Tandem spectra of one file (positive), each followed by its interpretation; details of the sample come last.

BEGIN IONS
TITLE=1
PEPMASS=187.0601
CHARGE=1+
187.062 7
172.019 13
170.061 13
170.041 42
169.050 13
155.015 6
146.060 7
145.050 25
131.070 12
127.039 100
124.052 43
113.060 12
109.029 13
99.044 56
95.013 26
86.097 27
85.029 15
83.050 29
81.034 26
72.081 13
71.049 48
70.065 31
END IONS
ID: Mass differences fit H2O to 169.050, C2H2O to 145.050, C2H4O2 to 127.039, C2H2O3 to 113.060. Small ions: 169.050 C8H9O4+, 145.050 C6H9O4+, 131.070 C6H11O3+, 127.039 C6H7O3+, 113.060 C6H9O2+, 109.029 C6H5O2+, 99.044 C5H7O2+, 95.013 C5H3O2+, 85.029 C4H5O2+, 83.050 C5H7O+, 81.034 C5H5O+, 71.049 C4H7O+. Formula: undetermined. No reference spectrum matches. Eluted at 8.0 min.

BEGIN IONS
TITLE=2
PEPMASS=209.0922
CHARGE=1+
193.097 7
193.049 7
183.148 8
183.114 54
181.097 20 C9H13N2O2+ loss of CO
165.103 9 C9H13N2O+ loss of CO2
155.118 12
153.102 13 C8H13N2O+ loss of C2O2
141.102 8
139.086 9 C7H11N2O+ loss of C3H2O2
138.091 16 C8H12NO+ loss of C2HNO2
125.071 24 C6H9N2O+ loss of C4H4O2
123.044 5 C7H7O2+ loss of C3H6N2O
119.049 9 C8H7O+ loss of C2H6N2O2
98.060 16 C5H8NO+
97.076 6 C5H9N2+
95.050 5 C6H7O+
86.097 18
84.045 73 C4H6NO+
72.081 100 C4H10N+
71.069 8
70.066 58 C4H8N+
END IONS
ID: Best ion formula, uncertain: C10H13N2O3+. Eluted at 8.0 min.

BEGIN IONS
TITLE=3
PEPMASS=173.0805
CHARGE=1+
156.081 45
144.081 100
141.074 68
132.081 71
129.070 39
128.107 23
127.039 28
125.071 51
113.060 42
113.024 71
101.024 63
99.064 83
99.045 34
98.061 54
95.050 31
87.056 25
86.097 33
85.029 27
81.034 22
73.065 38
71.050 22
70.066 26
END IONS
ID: Mass differences fit C2H6O to 127.039, C2H4O2 to 113.060. Small ions: 127.039 C6H7O3+, 125.071 C6H9N2O+, 113.060 C6H9O2+, 113.024 C5H5O3+, 101.024 C4H5O3+, 99.045 C5H7O2+, 98.061 C5H8NO+, 95.050 C6H7O+, 85.029 C4H5O2+, 81.034 C5H5O+. Formula: undetermined. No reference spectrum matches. Eluted at 8.0 min.

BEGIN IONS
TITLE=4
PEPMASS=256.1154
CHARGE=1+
217.097 6
198.132 23
197.129 4
163.075 7 C10H11O2+ loss of H8NNaO3
147.121 11
146.118 9 C7H16NO2+
145.106 12
144.102 11 C7H14NO2+
144.081 21
144.066 3
135.080 8 C9H11O+
131.049 22 C9H7O+
129.066 3
121.065 100 C8H9O+
103.055 25 C8H7+
96.045 3
91.055 8 C7H7+
87.100 26
86.097 40 C5H12N+
85.048 12
84.045 31 C4H6NO+
70.066 7 C4H8N+
END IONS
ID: [M+Na]+ of C10H19NO5; best candidate, uncertain: Methyl pantothenate, COC(=O)CCNC(=O)C(O)C(C)(C)CO. Likely class: Carboxylic acids and derivatives. This ion alone may not settle the call. Eluted at 8.0 min.

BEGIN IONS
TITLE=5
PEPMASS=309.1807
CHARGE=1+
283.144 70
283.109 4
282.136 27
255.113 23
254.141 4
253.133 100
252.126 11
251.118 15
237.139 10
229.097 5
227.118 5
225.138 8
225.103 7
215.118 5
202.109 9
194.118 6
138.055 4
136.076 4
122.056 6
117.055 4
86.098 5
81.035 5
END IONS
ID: Best ion formula, uncertain: C16H25N2O4+. Some main peaks are unassigned, so the spectrum may be mixed. Eluted at 8.0 min.

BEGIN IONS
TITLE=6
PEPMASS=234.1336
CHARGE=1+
234.133 11 C10H20NO5+ precursor
216.123 12 C10H18NO4+ loss of H2O
202.107 9 C9H16NO4+ loss of CH4O
198.112 4
184.097 7 C9H14NO3+ loss of CH6O2
174.113 2
166.086 2
142.086 4
131.070 1
130.050 5 C5H8NO3+
124.076 8 C7H10NO+
116.034 3
113.060 2
104.071 100 C4H10NO2+
103.076 4
98.024 4
95.050 3
90.055 2
88.040 10 C3H6NO2+
87.045 5 C4H7O2+
85.065 6 C5H9O+
72.045 7 C3H6NO+
END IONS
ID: [M+H]+ of C10H19NO5; best candidate, uncertain: Methyl pantothenate, COC(=O)CCNC(=O)C(O)C(C)(C)CO. Likely class: Carboxylic acids and derivatives. Eluted at 8.0 min.
Candidates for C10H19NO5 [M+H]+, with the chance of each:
Methyl pantothenate, COC(=O)CCNC(=O)C(O)C(C)(C)CO 0.65
other 0.35

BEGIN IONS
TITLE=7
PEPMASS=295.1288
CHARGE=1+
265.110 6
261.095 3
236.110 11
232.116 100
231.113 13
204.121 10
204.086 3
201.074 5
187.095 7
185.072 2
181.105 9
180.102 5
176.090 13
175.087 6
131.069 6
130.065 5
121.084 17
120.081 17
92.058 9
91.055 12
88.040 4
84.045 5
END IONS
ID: Best ion formula, uncertain: C14H19N2O5+. Eluted at 8.1 min.

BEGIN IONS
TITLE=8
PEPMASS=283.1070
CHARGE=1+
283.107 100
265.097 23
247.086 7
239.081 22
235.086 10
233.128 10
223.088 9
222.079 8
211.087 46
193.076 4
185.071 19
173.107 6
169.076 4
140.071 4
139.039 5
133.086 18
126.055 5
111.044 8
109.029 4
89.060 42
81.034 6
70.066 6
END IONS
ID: Reads as metal adduct ion. Eluted at 8.1 min.

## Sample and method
Acquired on: Q Exactive
Sample metadata: run type: medium control; extract: methanol
Study: Comparative genomics metabolomics analysis of Streptomyces species
Accession: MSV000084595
